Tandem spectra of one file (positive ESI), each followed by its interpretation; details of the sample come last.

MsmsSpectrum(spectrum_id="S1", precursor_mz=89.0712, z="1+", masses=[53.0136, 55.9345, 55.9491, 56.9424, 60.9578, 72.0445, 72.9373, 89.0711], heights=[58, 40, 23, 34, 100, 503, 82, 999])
Likely formula C3H8N2O ([M+H]+, ion C3H9N2O+). RT 2.0 min.
Ranked candidates for C3H8N2O [M+H]+: 1,1-Dimethylurea, CN(C)C(N)=O, p=0.15; ethylurea, CCNC(N)=O, p=0.08; alaninamide, CC(N)C(N)=O, p=0.06; beta-alaninamide, NCCC(N)=O, p=0.05; something else, p=0.66
Peak formulas, by exact mass: m/z 72.0445 C3H6NO+; m/z 89.0711 C3H9N2O+ precursor

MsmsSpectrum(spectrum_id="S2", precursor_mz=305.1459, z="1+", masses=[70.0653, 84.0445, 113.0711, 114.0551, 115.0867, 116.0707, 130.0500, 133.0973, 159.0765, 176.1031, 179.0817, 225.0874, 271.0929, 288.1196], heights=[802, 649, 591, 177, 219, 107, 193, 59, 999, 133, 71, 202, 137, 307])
Likely gamma-glutamylcitrulline, NC(=O)NCCCC(NC(=O)CCC(N)C(=O)O)C(=O)O (C11H20N4O6, [M+H]+). Class: Carboxylic acids and derivatives. RT 2.0 min.
Ranked candidates for C11H20N4O6 [M+H]+: gamma-glutamylcitrulline, NC(=O)NCCCC(NC(=O)CCC(N)C(=O)O)C(=O)O, p=0.77; something else, p=0.23
Peak formulas, by exact mass: m/z 70.0653 C4H8N+; m/z 84.0445 C4H6NO+; m/z 113.0711 C5H9N2O+; m/z 114.0551 C5H8NO2+; m/z 115.0867 C5H11N2O+; m/z 116.0707 C5H10NO2+; m/z 130.0500 C5H8NO3+; m/z 133.0973 C5H13N2O2+; m/z 159.0765 C6H11N2O3+; m/z 176.1031 C6H14N3O3+; m/z 179.0817 C9H11N2O2+; m/z 225.0874 C10H13N2O4+; m/z 288.1196 C11H18N3O6+

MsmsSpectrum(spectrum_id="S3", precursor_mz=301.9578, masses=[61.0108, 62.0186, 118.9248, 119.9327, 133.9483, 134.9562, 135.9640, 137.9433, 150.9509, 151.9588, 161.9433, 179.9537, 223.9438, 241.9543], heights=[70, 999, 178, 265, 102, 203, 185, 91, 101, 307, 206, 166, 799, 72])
Reads as inorganic or metal-containing ion. RT 2.1 min.

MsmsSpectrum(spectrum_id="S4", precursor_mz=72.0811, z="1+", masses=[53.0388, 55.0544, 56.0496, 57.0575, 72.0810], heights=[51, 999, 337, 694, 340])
Ion formula C4H10N+; adduct and structure open. RT 2.1 min.
Peak formulas, by exact mass: m/z 55.0544 C4H7+; m/z 56.0496 C3H6N+; m/z 72.0810 C4H10N+ precursor

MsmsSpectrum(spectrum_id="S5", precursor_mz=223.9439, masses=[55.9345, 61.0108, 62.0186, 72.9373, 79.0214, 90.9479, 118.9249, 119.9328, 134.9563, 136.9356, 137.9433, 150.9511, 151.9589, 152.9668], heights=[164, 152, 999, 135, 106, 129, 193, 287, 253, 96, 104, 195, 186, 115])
Reads as inorganic or metal-containing ion. RT 2.1 min.

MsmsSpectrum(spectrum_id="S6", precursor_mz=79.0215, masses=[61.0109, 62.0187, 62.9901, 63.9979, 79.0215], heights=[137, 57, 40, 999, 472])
Best structure, with high confidence: Dimethyl sulfoxide, C[S+](C)[O-] (C2H6OS, [M+H]+). RT 2.1 min.
Ranked candidates for C2H6OS [M+H]+: Dimethyl sulfoxide, C[S+](C)[O-], p=0.90; something else, p=0.10
Peak formulas, by exact mass: m/z 61.0109 C2H5S+; m/z 79.0215 C2H7OS+ precursor

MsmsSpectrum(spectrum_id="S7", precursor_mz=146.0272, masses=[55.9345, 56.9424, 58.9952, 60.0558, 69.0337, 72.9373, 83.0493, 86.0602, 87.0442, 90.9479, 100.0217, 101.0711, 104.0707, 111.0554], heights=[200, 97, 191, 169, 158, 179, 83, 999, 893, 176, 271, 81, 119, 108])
Tentative composition C5H8NO2S+. Possibly formed in the source. RT 2.0 min.
Peak formulas, by exact mass: m/z 58.9952 C2H3S+; m/z 69.0337 C4H5O+; m/z 83.0493 C5H7O+; m/z 86.0602 C4H8NO+; m/z 87.0442 C4H7O2+; m/z 100.0217 C4H6NS+

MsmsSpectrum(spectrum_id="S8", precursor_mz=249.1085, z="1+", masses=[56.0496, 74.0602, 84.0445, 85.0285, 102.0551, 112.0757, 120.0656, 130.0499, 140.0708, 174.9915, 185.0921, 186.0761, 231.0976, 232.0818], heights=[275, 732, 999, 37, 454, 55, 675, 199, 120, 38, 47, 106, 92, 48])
Likely gamma-glutamylthreonine, CC(O)C(NC(=O)CCC(N)C(=O)O)C(=O)O (C9H16N2O6, [M+H]+). RT 1.9 min.
Ranked candidates for C9H16N2O6 [M+H]+: gamma-glutamylthreonine, CC(O)C(NC(=O)CCC(N)C(=O)O)C(=O)O, p=0.77; something else, p=0.23
Peak formulas, by exact mass: m/z 56.0496 C3H6N+; m/z 74.0602 C3H8NO+; m/z 84.0445 C4H6NO+; m/z 102.0551 C4H8NO2+; m/z 112.0757 C6H10NO+; m/z 120.0656 C4H10NO3+; m/z 130.0499 C5H8NO3+; m/z 140.0708 C7H10NO2+; m/z 185.0921 C8H13N2O3+; m/z 186.0761 C8H12NO4+; m/z 231.0976 C9H15N2O5+; m/z 232.0818 C9H14NO6+

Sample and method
MS platform: Orbitrap ID-X
Preparation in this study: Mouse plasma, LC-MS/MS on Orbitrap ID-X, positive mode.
Method: positive mode, Orbitrap ID-X
Run type: pooled QC
Title: Snake Metabolomics bothrops Daboia
